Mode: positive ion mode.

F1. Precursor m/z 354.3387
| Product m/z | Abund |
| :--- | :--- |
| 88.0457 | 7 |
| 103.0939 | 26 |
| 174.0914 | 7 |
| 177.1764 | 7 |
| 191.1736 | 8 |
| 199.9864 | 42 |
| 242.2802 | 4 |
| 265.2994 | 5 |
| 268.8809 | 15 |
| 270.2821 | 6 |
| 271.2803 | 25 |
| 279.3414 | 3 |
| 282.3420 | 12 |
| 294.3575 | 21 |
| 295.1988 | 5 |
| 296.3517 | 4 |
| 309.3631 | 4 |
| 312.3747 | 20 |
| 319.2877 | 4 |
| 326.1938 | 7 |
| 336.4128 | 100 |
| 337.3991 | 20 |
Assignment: Ion formula probably C22H44NO2+. Some main peaks are unassigned, so the spectrum may be mixed. Retention 13.4 min.

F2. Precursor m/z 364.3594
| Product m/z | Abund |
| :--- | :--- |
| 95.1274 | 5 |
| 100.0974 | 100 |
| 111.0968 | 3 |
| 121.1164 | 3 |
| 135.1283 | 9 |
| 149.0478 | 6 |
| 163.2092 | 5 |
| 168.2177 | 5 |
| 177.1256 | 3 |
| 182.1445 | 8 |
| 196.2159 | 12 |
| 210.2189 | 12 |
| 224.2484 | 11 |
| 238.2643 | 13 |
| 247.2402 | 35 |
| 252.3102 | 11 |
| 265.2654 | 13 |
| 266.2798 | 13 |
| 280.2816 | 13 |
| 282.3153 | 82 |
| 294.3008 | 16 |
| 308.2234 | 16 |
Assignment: Ion formula probably C24H46NO+. This scan alone may not settle the call. Some main peaks are unassigned, so the spectrum may be mixed. Retention 13.4 min.

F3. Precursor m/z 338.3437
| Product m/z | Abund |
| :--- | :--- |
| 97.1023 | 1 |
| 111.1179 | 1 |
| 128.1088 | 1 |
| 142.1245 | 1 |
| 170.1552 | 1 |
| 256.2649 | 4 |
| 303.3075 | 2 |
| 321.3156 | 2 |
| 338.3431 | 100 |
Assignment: Mass differences fit H2O + NH3 to 303.3075. C22H44NO+; most likely C22H43NO as [M+H]+. No structure assigned. Estimated probability 0.84. Retention 13.4 min.

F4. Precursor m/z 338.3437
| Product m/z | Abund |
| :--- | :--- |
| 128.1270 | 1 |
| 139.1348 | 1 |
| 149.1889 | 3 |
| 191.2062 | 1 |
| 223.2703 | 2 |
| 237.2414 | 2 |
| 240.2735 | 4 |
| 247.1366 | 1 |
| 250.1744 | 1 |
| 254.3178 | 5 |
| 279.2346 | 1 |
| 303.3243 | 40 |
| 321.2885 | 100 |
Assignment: The ion is C22H44NO+. This scan alone may not settle the call. Some main peaks are unassigned, so the spectrum may be mixed. Retention 13.4 min.

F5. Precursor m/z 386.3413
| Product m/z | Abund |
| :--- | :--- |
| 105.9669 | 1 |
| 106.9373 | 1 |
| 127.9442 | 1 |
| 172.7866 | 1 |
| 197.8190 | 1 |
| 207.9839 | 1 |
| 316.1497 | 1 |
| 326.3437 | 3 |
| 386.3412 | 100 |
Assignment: Ion formula probably C24H45NNaO+. Another ion of the same compound would help confirm this. Retention 13.4 min.

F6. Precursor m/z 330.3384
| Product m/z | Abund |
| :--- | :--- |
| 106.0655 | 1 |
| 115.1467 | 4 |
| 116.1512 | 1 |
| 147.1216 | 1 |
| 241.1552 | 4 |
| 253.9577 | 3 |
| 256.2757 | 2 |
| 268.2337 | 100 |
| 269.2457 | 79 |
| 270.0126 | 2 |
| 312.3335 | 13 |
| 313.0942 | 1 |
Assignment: Ion formula probably C20H44NO2+. This scan alone may not settle the call. Some main peaks are unassigned, so the spectrum may be mixed. Retention 13.5 min.

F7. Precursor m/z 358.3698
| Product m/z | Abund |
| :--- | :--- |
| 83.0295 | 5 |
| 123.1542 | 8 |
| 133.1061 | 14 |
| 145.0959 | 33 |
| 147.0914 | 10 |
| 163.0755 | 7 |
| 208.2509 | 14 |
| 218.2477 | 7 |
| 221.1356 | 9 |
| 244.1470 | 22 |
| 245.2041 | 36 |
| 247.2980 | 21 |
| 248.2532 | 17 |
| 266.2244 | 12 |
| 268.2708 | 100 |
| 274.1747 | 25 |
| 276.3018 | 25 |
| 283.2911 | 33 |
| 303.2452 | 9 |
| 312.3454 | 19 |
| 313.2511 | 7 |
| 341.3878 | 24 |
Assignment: Ion formula probably C22H48NO2+. Some main peaks are unassigned, so the spectrum may be mixed. Retention 13.5 min.

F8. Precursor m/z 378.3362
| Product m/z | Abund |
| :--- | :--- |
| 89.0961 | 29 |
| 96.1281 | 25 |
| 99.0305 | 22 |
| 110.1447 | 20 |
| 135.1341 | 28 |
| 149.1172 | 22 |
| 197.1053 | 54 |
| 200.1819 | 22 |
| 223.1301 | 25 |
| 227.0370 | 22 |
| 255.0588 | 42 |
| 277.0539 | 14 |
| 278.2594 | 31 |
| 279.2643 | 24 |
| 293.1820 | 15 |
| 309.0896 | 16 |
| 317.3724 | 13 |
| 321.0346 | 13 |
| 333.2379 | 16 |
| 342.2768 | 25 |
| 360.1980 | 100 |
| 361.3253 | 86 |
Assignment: Ion formula probably C22H45NNaO2+. Another ion of the same compound would help confirm this. Some main peaks are unassigned, so the spectrum may be mixed. Retention 13.5 min.

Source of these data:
Organism: Homo sapiens
Mass spectrometer: LTQ Orbitrap Velos
Strain: HEK293T
Time: 48 h
Material: cells
Data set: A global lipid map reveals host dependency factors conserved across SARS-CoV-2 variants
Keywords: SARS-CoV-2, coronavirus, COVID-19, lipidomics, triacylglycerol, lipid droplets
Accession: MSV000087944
